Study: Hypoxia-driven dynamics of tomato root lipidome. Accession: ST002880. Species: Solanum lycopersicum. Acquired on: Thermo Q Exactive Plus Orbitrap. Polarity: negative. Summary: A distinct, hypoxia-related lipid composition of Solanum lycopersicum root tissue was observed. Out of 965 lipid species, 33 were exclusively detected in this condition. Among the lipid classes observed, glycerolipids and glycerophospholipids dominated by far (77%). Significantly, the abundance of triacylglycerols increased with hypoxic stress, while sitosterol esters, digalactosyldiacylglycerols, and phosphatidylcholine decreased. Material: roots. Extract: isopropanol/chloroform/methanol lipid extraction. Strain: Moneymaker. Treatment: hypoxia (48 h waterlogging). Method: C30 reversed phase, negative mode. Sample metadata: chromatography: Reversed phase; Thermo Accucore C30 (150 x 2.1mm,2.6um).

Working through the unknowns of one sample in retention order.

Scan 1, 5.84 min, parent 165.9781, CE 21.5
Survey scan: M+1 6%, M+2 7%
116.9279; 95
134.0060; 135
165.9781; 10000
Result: Likely inorganic or metal-containing ion. A better scan would help confirm this. Estimated probability 0.78.

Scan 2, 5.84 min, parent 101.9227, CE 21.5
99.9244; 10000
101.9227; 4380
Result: Likely inorganic or metal-containing ion. A better scan would help confirm this. Estimated probability 0.78. The spectrum may be mixed.

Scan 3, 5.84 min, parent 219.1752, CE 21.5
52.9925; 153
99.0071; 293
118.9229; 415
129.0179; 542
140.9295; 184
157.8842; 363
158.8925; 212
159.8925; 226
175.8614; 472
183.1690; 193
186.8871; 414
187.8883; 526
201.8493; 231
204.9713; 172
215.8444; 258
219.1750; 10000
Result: Likely inorganic or metal-containing ion. Estimated probability 0.80. The spectrum may be mixed.

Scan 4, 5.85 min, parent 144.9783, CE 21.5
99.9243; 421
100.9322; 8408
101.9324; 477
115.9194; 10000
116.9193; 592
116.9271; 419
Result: Likely inorganic or metal-containing ion. Estimated probability 0.80. The spectrum may be mixed.

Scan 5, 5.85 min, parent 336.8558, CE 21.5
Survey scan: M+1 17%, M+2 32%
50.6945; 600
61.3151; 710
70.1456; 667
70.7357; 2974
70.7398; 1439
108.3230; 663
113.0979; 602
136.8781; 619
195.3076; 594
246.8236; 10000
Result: Likely inorganic or metal-containing ion. A better scan would help confirm this. Estimated probability 0.78.

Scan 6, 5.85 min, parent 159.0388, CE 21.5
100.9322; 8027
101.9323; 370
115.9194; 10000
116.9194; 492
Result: Likely inorganic or metal-containing ion. Estimated probability 0.80. The spectrum may be mixed.

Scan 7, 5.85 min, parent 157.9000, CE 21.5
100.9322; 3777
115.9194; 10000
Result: Likely inorganic or metal-containing ion. Estimated probability 0.80.

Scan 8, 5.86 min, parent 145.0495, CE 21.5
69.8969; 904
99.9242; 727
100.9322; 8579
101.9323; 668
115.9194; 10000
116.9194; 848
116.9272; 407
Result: Likely inorganic or metal-containing ion. Estimated probability 0.80. The spectrum may be mixed.

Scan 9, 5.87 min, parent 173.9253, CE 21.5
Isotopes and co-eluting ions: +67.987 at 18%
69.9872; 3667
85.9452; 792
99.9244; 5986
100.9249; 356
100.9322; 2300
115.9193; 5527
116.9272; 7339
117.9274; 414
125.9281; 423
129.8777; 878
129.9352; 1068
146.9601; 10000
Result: Likely inorganic or metal-containing ion. Estimated probability 0.80.

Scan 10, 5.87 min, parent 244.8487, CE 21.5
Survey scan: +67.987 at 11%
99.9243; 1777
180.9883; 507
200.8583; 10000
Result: Likely inorganic or metal-containing ion. A better scan would help confirm this. Estimated probability 0.78.

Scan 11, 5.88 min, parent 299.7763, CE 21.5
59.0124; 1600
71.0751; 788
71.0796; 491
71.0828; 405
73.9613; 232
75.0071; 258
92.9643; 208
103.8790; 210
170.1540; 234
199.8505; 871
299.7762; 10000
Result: Likely inorganic or metal-containing ion. A better scan would help confirm this. Estimated probability 0.78.

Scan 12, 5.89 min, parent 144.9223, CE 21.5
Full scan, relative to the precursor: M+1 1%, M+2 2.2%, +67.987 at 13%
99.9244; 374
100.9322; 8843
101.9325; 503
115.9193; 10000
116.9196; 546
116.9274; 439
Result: Likely inorganic or metal-containing ion. Estimated probability 0.80.

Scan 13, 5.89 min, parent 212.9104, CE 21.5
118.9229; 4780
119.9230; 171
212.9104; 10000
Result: Likely inorganic or metal-containing ion. Estimated probability 0.80.

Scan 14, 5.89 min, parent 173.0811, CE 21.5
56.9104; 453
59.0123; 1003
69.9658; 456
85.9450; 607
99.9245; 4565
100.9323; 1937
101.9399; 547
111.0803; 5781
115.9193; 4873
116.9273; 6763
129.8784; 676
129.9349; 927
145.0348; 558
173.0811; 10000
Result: Likely inorganic or metal-containing ion. Estimated probability 0.80.

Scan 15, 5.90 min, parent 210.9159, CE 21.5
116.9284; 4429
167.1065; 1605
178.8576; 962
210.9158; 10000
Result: Likely inorganic or metal-containing ion. Estimated probability 0.80.
